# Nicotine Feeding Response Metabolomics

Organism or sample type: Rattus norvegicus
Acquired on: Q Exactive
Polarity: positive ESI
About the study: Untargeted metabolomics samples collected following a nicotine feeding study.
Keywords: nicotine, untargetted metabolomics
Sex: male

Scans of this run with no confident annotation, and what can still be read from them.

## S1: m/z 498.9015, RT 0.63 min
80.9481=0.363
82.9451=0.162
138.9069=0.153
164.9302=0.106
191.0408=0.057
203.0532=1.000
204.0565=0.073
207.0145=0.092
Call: Reads as inorganic or metal-containing ion. Confidence 0.80.

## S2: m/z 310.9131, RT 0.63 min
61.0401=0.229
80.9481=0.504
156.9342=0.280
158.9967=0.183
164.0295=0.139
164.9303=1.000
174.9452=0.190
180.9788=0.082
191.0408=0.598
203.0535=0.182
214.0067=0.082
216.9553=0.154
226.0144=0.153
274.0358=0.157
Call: Reads as inorganic or metal-containing ion. A better scan would help confirm this. Confidence 0.78.

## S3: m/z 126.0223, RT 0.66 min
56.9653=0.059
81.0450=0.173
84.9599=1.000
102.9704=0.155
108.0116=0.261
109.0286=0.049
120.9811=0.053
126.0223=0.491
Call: Ion formula C2H8NO3S+; adduct and structure open. Some main peaks are unassigned, so the spectrum may be mixed.

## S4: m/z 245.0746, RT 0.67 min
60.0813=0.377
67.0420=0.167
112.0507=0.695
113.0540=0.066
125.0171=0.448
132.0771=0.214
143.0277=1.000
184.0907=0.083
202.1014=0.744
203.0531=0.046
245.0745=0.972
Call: Ion formula C7H14N2NaO6+; adduct and structure open. This ion alone may not settle the call.

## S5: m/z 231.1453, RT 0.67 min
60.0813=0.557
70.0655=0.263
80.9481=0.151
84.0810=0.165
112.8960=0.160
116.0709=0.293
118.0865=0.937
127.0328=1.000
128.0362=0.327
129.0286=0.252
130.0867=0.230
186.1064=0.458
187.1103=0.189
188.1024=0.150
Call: Tentative composition C9H19N4O3+. The call may need more than this one scan. Confidence 0.67.
Candidates for C9H19N4O3 [M]+, with the chance of each: C[N+](C)(C)CC(=O)OCCOCCN=[N+]=[N-] (in silico) (0.10) | none of these (0.90)
Assigned peaks: 188.1024: C7H14N3O3+ (loss of C2H5N) | 130.0867: C6H12NO2+ | 118.0865: C5H12NO2+ | 116.0709: C5H10NO2+ | 84.0810: C5H10N+ | 70.0655: C4H8N+ | 60.0813: C3H10N+

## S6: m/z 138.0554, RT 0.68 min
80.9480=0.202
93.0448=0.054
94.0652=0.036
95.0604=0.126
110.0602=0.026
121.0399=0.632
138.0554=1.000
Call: Tentative composition C7H8NO2+.

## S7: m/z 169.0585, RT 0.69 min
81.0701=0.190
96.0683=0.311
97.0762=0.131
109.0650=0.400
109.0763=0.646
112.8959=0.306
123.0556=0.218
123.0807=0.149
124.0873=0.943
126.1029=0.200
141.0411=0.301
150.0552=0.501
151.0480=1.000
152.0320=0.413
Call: Ion C5H10N2NaO3+, likely [M+Na]+ of C5H10N2O3; structure open.

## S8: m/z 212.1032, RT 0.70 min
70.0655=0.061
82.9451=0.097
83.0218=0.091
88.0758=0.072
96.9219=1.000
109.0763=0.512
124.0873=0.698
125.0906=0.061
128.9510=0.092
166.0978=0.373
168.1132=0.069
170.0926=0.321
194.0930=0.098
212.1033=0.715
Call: Tentatively N-Acetyl-3-methylhistidine, CC(=O)NC(Cc1cncn1C)C(=O)O (C9H13N3O3, [M+H]+). Class: Carboxylic acids and derivatives. Confidence 0.55.
Candidates for C9H13N3O3 [M+H]+, with the chance of each: N-Acetyl-3-methylhistidine, CC(=O)NC(Cc1cncn1C)C(=O)O (0.55) | N-Acetyl-1-methyl-histidine, CC(=O)NC(Cc1cn(C)cn1)C(=O)O (0.13) | none of these (0.32)
Assigned peaks: 212.1033: precursor | 194.0930: C9H12N3O2+ (loss of H2O) | 170.0926: C7H12N3O2+ (loss of C2H2O) | 168.1132: C8H14N3O+ (loss of CO2) | 166.0978: C8H12N3O+ (loss of CH2O2) | 124.0873: C6H10N3+ (loss of C3H4O3) | 109.0763: C6H9N2+ | 88.0758: C4H10NO+ | 70.0655: C4H8N+

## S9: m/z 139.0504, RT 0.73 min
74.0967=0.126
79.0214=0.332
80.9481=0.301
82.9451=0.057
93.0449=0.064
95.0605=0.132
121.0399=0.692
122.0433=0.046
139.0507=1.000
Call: Likely Urocanic acid, O=C(O)C=Cc1cnc[nH]1 (C6H6N2O2, [M+H]+). Confidence 0.84.
Candidates for C6H6N2O2 [M+H]+, with the chance of each: Urocanic acid, O=C(O)C=Cc1cnc[nH]1 (0.84) | none of these (0.16)
Assigned peaks: 139.0507: precursor | 121.0399: C6H5N2O+ (loss of H2O) | 95.0605: C5H7N2+ (loss of CO2) | 93.0449: C5H5N2+ (loss of CH2O2)

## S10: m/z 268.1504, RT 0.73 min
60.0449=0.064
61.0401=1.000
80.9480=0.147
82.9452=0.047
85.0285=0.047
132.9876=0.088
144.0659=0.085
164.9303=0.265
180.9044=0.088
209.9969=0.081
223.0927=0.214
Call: Mass differences fit C2H7N to 223.0927. Fragments with one fitting formula: 144.0659 C6H10NO3+, 60.0449 C2H6NO+. Ranked ion formulas (unconfirmed): C9H22N3O6+, score 0.11. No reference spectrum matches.

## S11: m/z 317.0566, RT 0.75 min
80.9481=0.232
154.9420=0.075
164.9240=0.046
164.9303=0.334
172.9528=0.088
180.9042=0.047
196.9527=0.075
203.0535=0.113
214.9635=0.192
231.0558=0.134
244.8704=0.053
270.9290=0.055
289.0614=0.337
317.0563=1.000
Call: Mass differences fit CO to 289.0614, C3H2O3 to 231.0558. No confident formula. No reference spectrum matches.

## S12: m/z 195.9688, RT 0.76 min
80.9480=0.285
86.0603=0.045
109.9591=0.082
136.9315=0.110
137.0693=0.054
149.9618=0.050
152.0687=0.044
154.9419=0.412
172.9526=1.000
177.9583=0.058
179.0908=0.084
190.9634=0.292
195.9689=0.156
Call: Reads as inorganic or metal-containing ion. Confidence 0.80.

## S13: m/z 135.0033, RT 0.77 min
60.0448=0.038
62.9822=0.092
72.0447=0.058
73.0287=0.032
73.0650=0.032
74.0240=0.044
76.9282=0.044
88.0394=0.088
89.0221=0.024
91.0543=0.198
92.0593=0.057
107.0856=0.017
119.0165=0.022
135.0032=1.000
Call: No confident formula. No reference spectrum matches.

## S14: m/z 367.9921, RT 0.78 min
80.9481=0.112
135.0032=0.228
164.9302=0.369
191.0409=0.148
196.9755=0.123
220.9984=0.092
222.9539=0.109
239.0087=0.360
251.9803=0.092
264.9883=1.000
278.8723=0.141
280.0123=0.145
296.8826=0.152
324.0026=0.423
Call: Reads as metal adduct ion. A better scan would help confirm this. Confidence 0.77.

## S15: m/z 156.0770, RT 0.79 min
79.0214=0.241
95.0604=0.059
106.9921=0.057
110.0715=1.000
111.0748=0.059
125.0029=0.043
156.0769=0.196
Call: Likely histidine, NC(Cc1c[nH]cn1)C(=O)O (C6H9N3O2, [M+H]+). Class: Carboxylic acids and derivatives. Confidence 0.89.
Candidates for C6H9N3O2 [M+H]+, with the chance of each: histidine, NC(Cc1c[nH]cn1)C(=O)O (0.89) | none of these (0.11)
Assigned peaks: 156.0769: precursor | 110.0715: C5H8N3+ histidine immonium | 95.0604: C5H7N2+ (loss of CH3NO2)
